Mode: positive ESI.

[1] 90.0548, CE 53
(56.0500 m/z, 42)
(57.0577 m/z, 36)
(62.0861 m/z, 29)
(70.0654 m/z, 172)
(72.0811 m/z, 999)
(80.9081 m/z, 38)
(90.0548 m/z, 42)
The ion is C3H8NO2+. Some main peaks are unassigned, so the spectrum may be mixed. Retention time: 11.0 min.

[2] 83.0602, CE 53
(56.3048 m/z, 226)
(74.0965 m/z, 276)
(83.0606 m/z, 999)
The ion is C4H7N2+. A better scan would help confirm this. Retention time: 11.1 min.

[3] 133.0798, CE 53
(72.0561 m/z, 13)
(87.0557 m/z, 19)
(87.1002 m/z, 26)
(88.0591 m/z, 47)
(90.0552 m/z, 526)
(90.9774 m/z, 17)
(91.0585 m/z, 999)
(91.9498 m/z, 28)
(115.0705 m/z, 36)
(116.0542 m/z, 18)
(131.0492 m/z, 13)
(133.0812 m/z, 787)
The ion is C4H10N3O2+. What was isolated is the M+1 isotope of that ion. Retention time: 11.4 min.

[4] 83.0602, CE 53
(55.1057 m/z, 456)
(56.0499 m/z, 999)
Mass differences fit HCN to 56.0499. Ion C4H7N2+, likely [M+H]+ of C4H6N2; structure open. A better scan would help confirm this. Estimated probability 0.90. Retention time: 11.2 min.
Structure candidates for C4H6N2 [M+H]+, most likely first: Fomepizole, Cc1cn[nH]c1 34% | 4-methylimidazole, Cc1cnc[nH]1 6% | not listed 60%

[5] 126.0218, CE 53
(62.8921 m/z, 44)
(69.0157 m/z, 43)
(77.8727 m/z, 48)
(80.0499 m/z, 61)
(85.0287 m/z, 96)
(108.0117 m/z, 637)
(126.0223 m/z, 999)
Mass differences fit H2O to 108.0117. Ion C2H8NO3S+, likely [M+H]+ of C2H7NO3S; structure open. Estimated probability 0.81. Retention time: 11.1 min.
Structure candidates for C2H7NO3S [M+H]+, most likely first: Taurine, NCCS(=O)(=O)O 21% | not listed 79%

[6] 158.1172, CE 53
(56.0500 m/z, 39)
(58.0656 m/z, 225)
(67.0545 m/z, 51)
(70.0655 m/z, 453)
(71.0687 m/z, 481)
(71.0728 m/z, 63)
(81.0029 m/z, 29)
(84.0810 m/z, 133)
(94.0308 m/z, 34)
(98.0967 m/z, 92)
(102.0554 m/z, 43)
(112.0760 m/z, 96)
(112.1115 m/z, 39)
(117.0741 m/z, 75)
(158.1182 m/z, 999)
Fragments: 112.0760 C6H10NO+, 98.0967 C6H12N+, 84.0810 C5H10N+, 70.0655 C4H8N+, 67.0545 C5H7+, 58.0656 C3H8N+. The ion is C8H16NO2+. Estimated probability 0.98. The spectrum may be mixed. Retention time: 11.1 min.

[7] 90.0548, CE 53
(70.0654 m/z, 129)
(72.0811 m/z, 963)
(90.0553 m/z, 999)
The ion is C3H8NO2+. May be an in-source fragment. Retention time: 11.4 min.

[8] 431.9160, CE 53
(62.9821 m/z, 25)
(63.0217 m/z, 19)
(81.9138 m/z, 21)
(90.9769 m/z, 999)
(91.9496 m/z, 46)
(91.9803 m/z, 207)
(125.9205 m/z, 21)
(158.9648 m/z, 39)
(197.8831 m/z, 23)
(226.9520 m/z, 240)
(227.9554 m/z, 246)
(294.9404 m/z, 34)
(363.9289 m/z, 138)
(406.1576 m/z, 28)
Likely inorganic or metal-containing ion. Estimated probability 0.80. Retention time: 11.4 min.

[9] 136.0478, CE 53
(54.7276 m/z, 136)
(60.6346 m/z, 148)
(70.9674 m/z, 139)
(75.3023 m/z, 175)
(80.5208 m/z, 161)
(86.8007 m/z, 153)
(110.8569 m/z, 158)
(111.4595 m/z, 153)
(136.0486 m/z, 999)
The ion is C4H7N3NaO+. Another ion of the same compound would help confirm this. Some main peaks are unassigned, so the spectrum may be mixed. Retention time: 11.4 min.

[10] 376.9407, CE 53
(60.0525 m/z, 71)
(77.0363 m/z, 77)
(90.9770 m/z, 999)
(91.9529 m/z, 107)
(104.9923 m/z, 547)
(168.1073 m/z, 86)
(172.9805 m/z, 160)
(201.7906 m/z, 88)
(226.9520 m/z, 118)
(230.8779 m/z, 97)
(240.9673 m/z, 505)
Reads as salt cluster ion (C6H3O6F6Na4+). Estimated probability 0.94. Retention time: 11.4 min.

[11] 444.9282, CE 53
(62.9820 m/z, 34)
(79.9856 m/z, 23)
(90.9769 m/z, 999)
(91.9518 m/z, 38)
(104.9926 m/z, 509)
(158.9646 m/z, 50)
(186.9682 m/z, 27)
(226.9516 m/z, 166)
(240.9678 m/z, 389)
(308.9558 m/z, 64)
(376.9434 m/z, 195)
Likely inorganic or metal-containing ion. Estimated probability 0.80. Retention time: 11.4 min.

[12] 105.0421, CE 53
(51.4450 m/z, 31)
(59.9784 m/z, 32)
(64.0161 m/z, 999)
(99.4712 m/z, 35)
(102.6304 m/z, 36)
Best ion formula, uncertain: C4H6N2Na+. A better scan would help confirm this. Estimated probability 0.76. Retention time: 11.4 min.

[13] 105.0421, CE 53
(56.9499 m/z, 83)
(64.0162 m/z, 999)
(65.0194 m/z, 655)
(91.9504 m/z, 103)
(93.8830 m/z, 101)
Best ion formula, uncertain: C4H6N2Na+. A better scan would help confirm this. Estimated probability 0.76. Retention time: 11.2 min.

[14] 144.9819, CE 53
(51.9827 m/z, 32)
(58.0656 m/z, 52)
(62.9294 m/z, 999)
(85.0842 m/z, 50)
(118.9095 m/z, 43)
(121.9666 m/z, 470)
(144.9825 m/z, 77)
Likely inorganic or metal-containing ion. A better scan would help confirm this. Estimated probability 0.78. Retention time: 11.1 min.

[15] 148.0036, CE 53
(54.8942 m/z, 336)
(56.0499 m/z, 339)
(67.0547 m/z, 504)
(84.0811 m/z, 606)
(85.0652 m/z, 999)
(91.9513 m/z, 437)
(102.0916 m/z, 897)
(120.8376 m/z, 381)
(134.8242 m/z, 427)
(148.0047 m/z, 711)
The ion is C2H7NNaO3S+. Another ion of the same compound would help confirm this. Some main peaks are unassigned, so the spectrum may be mixed. Retention time: 11.1 min.

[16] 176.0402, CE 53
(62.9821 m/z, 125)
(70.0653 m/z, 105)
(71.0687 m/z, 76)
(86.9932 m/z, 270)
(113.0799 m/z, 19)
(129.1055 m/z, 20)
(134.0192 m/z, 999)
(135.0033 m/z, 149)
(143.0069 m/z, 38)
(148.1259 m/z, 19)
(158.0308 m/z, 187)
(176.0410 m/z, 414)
Mass differences fit H2O to 158.0308. Formula: undetermined. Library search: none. Retention time: 11.4 min.

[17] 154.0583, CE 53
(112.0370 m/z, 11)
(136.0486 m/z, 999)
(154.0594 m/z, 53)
Mass differences fit H2O to 136.0486. Likely Creatine, CN(CC(=O)O)C(=N)N (C4H9N3O2, [M+Na]+). Likely class: Carboxylic acids and derivatives. Estimated probability 0.75. Retention time: 11.4 min.
Structure candidates for C4H9N3O2 [M+Na]+, most likely first: Creatine, CN(CC(=O)O)C(=N)N 75% | 2-carbamimidamidopropanoic acid, CC(NC(=N)N)C(=O)O 6% | not listed 19%

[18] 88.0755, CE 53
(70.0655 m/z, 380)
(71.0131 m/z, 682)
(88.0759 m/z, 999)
Mass differences fit H2O to 70.0655. Ion C4H10NO+, likely [M+H]+ of C4H9NO; structure open. Retention time: 11.1 min.

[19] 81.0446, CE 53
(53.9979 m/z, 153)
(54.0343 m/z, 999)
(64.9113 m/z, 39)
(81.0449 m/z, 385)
Mass differences fit HCN to 54.0343. Ion C4H5N2+, likely [M+H]+ of C4H4N2; structure open. Estimated probability 0.81. Retention time: 11.1 min.
Structure candidates for C4H4N2 [M+H]+, most likely first: Pyrimidine, c1cncnc1 37% | Pyrazine, c1cnccn1 26% | Pyridazine, c1ccnnc1 8% | not listed 29%

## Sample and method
Organism: Rattus norvegicus
Acquired on: Thermo Q Exactive Orbitrap
Study design: Untargeted serum metabolomics of rats tested the effect of chronic social isolation, a depression model, and of chronic fluoxetine treatment. Group-housed control and isolated rats received fluoxetine or saline vehicle for 3 weeks.
Preparation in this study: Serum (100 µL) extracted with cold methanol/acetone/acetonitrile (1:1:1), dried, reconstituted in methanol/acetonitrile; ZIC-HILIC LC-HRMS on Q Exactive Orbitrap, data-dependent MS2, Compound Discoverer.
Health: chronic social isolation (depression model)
Time: 3 weeks treatment
Treatment: vehicle (saline)
Material: serum
Dataset: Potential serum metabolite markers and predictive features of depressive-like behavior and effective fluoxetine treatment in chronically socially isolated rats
